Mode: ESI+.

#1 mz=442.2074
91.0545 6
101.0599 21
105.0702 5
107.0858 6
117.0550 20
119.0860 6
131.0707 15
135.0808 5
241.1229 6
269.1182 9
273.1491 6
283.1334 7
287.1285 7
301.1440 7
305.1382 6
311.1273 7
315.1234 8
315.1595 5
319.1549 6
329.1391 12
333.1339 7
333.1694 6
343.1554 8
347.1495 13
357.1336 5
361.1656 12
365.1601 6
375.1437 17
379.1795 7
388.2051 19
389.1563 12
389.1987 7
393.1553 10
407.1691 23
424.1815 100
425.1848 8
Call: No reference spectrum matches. No formula scored well. By mass alone: 135.0808 C9H11O+, 131.0707 C6H11O3+, 119.0860 C9H11+, 117.0550 C5H9O3+, 107.0858 C8H11+, 105.0702 C8H9+, 101.0599 C5H9O2+, 91.0545 C7H7+. It comes off at 387 s.

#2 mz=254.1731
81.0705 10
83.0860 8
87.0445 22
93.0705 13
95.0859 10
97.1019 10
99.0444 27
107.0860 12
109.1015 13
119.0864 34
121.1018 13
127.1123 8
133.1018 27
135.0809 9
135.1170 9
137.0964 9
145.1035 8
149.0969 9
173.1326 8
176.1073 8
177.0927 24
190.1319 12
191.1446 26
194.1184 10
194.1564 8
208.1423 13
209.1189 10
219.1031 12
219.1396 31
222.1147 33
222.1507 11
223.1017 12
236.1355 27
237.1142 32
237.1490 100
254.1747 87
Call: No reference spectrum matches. No formula scored well. By mass alone: 127.1123 C8H15O+, 97.1019 C7H13+, 87.0445 C4H7O2+, 83.0860 C6H11+. It comes off at 388 s.

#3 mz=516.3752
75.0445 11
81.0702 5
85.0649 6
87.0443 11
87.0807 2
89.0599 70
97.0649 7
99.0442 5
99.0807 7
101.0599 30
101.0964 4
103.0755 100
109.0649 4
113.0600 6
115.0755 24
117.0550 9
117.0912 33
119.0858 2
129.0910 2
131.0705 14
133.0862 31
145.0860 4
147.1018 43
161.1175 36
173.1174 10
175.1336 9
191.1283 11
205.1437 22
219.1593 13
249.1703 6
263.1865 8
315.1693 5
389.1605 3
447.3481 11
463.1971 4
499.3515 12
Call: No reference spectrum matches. No formula scored well. By mass alone: 173.1174 C9H17O3+, 161.1175 C8H17O3+, 147.1018 C7H15O3+, 133.0862 C6H13O3+, 131.0705 C6H11O3+, 117.0912 C6H13O2+, 117.0550 C5H9O3+, 115.0755 C6H11O2+, 113.0600 C6H9O2+, 103.0755 C5H11O2+, 101.0599 C5H9O2+, 99.0807 C6H11O+, 99.0442 C5H7O2+, 97.0649 C6H9O+, 89.0599 C4H9O2+, 87.0443 C4H7O2+, 85.0649 C5H9O+, 75.0445 C3H7O2+. It comes off at 388 s.

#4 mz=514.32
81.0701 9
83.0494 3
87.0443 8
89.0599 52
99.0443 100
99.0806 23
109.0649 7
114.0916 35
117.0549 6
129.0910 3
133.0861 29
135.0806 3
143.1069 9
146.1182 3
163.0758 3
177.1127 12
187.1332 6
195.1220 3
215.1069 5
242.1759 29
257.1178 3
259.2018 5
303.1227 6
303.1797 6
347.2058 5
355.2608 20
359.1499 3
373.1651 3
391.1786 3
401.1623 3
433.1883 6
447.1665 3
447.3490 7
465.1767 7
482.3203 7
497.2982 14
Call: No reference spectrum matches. No formula scored well. By mass alone: 143.1069 C8H15O2+, 133.0861 C6H13O3+, 117.0549 C5H9O3+, 114.0916 C6H12NO+, 109.0649 C7H9O+, 99.0806 C6H11O+, 99.0443 C5H7O2+, 89.0599 C4H9O2+, 87.0443 C4H7O2+, 81.0701 C6H9+. It comes off at 389 s.

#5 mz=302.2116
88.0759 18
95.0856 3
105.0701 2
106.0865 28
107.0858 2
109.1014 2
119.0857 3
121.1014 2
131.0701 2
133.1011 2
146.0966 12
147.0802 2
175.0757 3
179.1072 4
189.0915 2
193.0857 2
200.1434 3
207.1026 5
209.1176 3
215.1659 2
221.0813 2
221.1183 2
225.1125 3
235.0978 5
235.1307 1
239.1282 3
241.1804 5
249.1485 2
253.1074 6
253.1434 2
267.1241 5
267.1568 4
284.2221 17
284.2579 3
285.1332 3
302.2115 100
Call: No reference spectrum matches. No formula scored well. By mass alone: 147.0802 C10H11O+, 146.0966 C10H12N+, 133.1011 C10H13+, 121.1014 C9H13+, 119.0857 C9H11+, 109.1014 C8H13+, 107.0858 C8H11+, 106.0865 C4H12NO2+, 105.0701 C8H9+, 95.0856 C7H11+, 88.0759 C4H10NO+. It comes off at 389 s.

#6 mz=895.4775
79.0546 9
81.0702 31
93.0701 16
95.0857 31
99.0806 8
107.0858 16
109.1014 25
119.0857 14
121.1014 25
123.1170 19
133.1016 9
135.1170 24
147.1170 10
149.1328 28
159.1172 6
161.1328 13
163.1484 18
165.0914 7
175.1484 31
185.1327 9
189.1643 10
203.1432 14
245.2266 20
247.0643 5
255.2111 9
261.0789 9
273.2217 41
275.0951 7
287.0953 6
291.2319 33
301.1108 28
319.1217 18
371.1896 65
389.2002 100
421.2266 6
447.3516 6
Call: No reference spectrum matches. No formula scored well. By mass alone: 165.0914 C10H13O2+, 163.1484 C12H19+, 161.1328 C12H17+, 159.1172 C12H15+, 149.1328 C11H17+, 147.1170 C11H15+, 135.1170 C10H15+, 133.1016 C10H13+, 123.1170 C9H15+, 121.1014 C9H13+, 119.0857 C9H11+, 109.1014 C8H13+, 107.0858 C8H11+, 99.0806 C6H11O+, 95.0857 C7H11+, 93.0701 C7H9+, 81.0702 C6H9+, 79.0546 C6H7+. It comes off at 390 s.

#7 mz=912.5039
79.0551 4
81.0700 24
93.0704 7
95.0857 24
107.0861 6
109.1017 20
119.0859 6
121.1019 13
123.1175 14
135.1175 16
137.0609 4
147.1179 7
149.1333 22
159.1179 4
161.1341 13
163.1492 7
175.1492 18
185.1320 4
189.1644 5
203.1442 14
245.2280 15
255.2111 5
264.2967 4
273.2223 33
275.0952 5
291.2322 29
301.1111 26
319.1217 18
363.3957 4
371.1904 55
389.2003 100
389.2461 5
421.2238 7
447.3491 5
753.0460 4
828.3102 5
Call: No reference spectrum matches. No formula scored well. By mass alone: 135.1175 C10H15+, 123.1175 C9H15+, 121.1019 C9H13+, 119.0859 C9H11+, 109.1017 C8H13+, 107.0861 C8H11+, 95.0857 C7H11+, 93.0704 C7H9+, 81.0700 C6H9+. It comes off at 391 s.

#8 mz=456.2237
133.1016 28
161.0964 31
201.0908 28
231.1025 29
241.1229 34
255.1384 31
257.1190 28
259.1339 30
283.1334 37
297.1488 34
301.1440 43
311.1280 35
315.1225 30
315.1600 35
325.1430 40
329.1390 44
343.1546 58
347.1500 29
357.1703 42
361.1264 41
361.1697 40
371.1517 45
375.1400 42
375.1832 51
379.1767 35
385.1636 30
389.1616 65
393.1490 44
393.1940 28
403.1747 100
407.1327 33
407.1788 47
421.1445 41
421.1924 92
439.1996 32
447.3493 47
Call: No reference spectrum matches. No formula scored well. By mass alone: 133.1016 C10H13+. It comes off at 391 s.

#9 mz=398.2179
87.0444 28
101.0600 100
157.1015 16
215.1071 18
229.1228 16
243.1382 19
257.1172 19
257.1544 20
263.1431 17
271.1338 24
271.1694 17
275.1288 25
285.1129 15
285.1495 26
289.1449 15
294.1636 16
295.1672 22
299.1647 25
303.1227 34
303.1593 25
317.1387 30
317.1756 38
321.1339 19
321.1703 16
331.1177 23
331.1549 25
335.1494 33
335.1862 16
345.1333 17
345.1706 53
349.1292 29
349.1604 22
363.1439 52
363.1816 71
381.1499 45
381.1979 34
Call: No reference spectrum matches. No formula scored well. By mass alone: 157.1015 C12H13+, 101.0600 C5H9O2+, 87.0444 C4H7O2+. It comes off at 393 s.

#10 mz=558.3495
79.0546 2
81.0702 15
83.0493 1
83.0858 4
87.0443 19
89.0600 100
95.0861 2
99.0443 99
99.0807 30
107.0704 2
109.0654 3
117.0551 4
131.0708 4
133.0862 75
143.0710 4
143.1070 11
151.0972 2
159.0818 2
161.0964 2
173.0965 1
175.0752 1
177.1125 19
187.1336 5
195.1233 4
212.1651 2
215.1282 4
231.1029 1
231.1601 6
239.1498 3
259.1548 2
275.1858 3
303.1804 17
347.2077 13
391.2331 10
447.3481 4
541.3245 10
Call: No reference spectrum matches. No formula scored well. By mass alone: 143.1070 C8H15O2+, 133.0862 C6H13O3+, 99.0807 C6H11O+, 99.0443 C5H7O2+, 89.0600 C4H9O2+, 87.0443 C4H7O2+, 81.0702 C6H9+. It comes off at 395 s.

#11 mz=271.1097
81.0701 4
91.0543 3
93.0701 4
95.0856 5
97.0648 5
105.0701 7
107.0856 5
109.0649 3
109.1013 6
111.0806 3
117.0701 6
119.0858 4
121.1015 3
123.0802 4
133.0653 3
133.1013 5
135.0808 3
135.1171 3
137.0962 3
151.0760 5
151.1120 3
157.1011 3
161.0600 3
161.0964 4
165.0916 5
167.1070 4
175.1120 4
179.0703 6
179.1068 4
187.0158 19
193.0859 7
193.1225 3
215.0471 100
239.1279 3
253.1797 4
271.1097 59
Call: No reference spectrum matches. No formula scored well. By mass alone: 117.0701 C9H9+, 109.1013 C8H13+, 107.0856 C8H11+, 105.0701 C8H9+, 97.0648 C6H9O+, 95.0856 C7H11+. It comes off at 395 s.

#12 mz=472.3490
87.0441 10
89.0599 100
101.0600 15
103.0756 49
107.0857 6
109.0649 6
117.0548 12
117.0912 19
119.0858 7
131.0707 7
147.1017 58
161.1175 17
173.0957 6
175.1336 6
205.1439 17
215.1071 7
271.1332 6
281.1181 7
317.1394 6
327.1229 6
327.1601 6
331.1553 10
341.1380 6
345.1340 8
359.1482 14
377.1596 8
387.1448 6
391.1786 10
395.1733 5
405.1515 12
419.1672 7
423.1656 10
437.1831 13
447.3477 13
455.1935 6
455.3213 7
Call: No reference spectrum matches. No formula scored well. By mass alone: 161.1175 C8H17O3+, 147.1017 C7H15O3+, 131.0707 C6H11O3+, 119.0858 C9H11+, 117.0912 C6H13O2+, 117.0548 C5H9O3+, 109.0649 C7H9O+, 107.0857 C8H11+, 103.0756 C5H11O2+, 101.0600 C5H9O2+, 89.0599 C4H9O2+, 87.0441 C4H7O2+. It comes off at 395 s.

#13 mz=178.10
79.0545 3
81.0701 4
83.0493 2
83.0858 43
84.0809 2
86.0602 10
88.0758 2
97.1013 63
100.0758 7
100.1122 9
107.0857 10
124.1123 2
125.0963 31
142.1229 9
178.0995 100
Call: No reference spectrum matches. No formula scored well. By mass alone: 142.1229 C8H16NO+, 125.0963 C8H13O+, 107.0857 C8H11+, 100.1122 C6H14N+, 100.0758 C5H10NO+, 97.1013 C7H13+, 86.0602 C4H8NO+, 83.0858 C6H11+. It comes off at 396 s.

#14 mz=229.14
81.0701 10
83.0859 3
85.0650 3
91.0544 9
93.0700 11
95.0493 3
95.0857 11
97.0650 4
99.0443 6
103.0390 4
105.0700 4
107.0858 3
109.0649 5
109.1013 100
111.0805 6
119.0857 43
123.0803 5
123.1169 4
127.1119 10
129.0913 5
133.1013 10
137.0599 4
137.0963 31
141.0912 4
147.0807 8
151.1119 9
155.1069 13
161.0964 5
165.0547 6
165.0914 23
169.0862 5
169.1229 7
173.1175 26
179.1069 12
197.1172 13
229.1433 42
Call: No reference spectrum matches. No formula scored well. It comes off at 397 s.

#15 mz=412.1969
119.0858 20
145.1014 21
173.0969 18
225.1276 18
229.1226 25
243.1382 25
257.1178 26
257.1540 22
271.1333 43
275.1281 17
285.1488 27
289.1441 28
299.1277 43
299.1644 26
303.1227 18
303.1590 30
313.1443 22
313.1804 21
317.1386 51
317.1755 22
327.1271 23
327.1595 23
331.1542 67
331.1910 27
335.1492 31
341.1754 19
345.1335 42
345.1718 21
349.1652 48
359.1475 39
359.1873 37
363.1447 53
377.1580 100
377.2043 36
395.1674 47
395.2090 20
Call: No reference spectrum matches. No formula scored well. By mass alone: 145.1014 C11H13+, 119.0858 C9H11+. It comes off at 398 s.

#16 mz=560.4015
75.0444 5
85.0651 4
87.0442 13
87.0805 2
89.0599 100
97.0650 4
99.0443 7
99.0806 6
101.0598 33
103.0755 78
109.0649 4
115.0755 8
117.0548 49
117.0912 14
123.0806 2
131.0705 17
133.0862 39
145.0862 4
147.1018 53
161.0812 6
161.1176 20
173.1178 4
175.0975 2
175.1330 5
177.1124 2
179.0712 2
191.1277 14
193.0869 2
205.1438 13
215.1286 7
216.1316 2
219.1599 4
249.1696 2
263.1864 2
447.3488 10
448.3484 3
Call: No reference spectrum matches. No formula scored well. By mass alone: 161.1176 C8H17O3+, 161.0812 C7H13O4+, 147.1018 C7H15O3+, 133.0862 C6H13O3+, 131.0705 C6H11O3+, 117.0912 C6H13O2+, 117.0548 C5H9O3+, 115.0755 C6H11O2+, 103.0755 C5H11O2+, 101.0598 C5H9O2+, 99.0806 C6H11O+, 99.0443 C5H7O2+, 89.0599 C4H9O2+, 87.0442 C4H7O2+, 75.0444 C3H7O2+. It comes off at 399 s.

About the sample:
Source given for the study: environmental samples
MS platform: Q Exactive
Study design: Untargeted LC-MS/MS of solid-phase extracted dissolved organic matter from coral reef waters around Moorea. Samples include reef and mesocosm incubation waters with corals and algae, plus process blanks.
Extract: solid-phase extraction (PPL)
Material: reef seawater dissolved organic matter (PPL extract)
Setting: coral reef, Moorea
Project: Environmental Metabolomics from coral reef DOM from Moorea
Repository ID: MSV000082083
